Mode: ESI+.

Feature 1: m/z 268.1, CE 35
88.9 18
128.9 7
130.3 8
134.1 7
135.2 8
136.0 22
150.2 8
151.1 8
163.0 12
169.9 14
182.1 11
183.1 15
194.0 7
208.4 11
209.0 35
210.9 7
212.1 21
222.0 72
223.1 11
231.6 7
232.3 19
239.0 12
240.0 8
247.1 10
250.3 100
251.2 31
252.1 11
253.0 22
Ion formula probably C10H22NO7+. The call may need more than this one scan. It comes off at 22.9 min.

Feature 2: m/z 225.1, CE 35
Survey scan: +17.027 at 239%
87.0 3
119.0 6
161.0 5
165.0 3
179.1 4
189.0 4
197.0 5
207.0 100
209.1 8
Reads as siloxane background ion. A better scan would help confirm this. Estimated probability 0.93. It comes off at 23.0 min.

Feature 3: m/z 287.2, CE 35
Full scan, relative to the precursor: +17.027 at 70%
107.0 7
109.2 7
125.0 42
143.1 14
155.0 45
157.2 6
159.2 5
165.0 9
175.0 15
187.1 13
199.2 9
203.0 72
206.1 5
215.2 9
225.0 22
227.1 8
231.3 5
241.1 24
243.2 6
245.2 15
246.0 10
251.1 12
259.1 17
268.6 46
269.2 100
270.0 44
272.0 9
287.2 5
Ion formula probably C16H31O4+. The call may need more than this one scan. It comes off at 23.3 min.

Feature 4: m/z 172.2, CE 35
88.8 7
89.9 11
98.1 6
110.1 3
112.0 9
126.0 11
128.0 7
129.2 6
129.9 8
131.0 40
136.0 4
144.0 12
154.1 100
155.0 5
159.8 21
Ion formula probably C10H22NO+. The call may need more than this one scan. It comes off at 23.4 min.

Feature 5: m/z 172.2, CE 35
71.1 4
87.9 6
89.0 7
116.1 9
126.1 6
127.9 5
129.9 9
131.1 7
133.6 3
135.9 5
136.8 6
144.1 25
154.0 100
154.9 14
Ion formula probably C10H22NO+. The call may need more than this one scan. The spectrum may be mixed. It comes off at 23.5 min.

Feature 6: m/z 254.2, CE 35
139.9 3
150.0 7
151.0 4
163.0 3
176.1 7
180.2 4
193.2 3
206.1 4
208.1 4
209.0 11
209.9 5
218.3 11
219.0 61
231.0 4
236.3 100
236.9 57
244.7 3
Ion formula probably C10H24NO6+. The call may need more than this one scan. The spectrum may be mixed. It comes off at 22.9 min.

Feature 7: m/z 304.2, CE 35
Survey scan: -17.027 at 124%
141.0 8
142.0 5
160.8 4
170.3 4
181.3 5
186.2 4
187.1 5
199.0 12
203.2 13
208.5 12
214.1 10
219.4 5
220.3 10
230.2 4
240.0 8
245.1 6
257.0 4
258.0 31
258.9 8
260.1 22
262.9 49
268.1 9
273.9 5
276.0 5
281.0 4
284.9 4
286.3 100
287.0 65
Ion formula probably C16H34NO4+. The call may need more than this one scan. It comes off at 23.4 min.

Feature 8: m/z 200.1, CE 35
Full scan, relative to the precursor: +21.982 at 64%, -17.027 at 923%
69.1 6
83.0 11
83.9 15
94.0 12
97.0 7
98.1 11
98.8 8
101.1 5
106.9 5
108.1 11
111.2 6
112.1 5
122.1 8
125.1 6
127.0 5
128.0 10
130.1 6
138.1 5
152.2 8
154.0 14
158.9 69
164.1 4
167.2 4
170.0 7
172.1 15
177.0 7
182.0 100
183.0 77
Ion formula probably C6H18NO6+. The call may need more than this one scan. It comes off at 23.6 min.

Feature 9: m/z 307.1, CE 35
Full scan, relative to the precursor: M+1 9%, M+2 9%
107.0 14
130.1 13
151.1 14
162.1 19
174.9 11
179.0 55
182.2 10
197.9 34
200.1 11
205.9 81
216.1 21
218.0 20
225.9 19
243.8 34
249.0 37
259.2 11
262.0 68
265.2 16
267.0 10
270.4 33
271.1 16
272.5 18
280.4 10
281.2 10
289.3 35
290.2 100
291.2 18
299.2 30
Ion formula probably C13H16NaO7+. The call may need more than this one scan. It comes off at 23.4 min.

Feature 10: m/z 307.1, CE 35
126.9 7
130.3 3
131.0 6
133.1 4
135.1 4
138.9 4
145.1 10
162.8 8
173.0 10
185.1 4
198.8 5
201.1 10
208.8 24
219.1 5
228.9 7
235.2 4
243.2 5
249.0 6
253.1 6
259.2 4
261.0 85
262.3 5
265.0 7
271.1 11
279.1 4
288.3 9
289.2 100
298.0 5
Ion formula probably C15H15O7+. The call may need more than this one scan. It comes off at 23.0 min.

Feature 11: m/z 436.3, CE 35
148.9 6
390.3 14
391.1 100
Ion formula probably C26H46NO4+. The call may need more than this one scan. It comes off at 23.6 min.

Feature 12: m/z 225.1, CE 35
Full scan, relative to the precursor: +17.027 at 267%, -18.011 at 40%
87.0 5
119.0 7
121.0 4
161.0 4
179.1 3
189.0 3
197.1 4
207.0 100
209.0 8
Reads as siloxane background ion. A better scan would help confirm this. Estimated probability 0.93. It comes off at 22.9 min.

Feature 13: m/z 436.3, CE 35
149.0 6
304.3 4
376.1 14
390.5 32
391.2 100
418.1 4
Ion formula probably C26H46NO4+. The call may need more than this one scan. It comes off at 22.9 min.

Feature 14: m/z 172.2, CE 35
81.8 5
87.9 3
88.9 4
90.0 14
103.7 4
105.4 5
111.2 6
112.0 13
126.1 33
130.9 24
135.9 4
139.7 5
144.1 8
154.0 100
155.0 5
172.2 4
Ion formula probably C10H22NO+. A better scan would help confirm this. It comes off at 22.9 min.

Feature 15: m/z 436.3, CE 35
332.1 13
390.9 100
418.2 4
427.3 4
Ion formula probably C26H46NO4+. The call may need more than this one scan. It comes off at 23.0 min.

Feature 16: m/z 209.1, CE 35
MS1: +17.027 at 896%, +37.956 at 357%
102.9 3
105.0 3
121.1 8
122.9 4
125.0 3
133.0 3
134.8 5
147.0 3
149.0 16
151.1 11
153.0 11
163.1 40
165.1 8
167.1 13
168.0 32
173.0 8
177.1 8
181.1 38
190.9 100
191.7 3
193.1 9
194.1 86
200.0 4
Ion formula probably C8H17O6+. A better scan would help confirm this. It comes off at 22.9 min.

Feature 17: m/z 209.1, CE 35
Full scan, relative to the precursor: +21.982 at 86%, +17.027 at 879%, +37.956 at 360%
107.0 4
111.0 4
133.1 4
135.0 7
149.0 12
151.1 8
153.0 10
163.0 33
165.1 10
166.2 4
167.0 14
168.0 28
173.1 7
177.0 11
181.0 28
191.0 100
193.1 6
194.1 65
Ion formula probably C8H17O6+. A better scan would help confirm this. It comes off at 23.0 min.

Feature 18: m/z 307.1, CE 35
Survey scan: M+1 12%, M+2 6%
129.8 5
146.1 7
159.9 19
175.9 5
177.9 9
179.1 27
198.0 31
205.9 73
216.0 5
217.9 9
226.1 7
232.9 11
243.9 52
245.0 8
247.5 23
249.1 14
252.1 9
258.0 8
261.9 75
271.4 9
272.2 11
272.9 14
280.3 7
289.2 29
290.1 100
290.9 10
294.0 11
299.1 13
Ion formula probably C15H15O7+. The call may need more than this one scan. It comes off at 23.4 min.

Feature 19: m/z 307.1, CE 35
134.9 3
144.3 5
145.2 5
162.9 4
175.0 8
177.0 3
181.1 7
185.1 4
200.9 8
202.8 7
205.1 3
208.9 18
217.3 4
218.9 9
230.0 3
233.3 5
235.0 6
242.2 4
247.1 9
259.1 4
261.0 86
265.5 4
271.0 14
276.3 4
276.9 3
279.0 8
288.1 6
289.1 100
Ion formula probably C13H16NaO7+. The call may need more than this one scan. It comes off at 23.0 min.

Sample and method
Listed for the study as a whole: Petroselinum crispum, blank sample
MS platform: LTQ-FT (Thermo Fisher Scientific)
Sample: tissue: shoot; organism: Petroselinum crispum; treatment: greenhouse grown, 15N labeled; cultivar: Paramount
Study: LC-MS analysis of parsley
Accession: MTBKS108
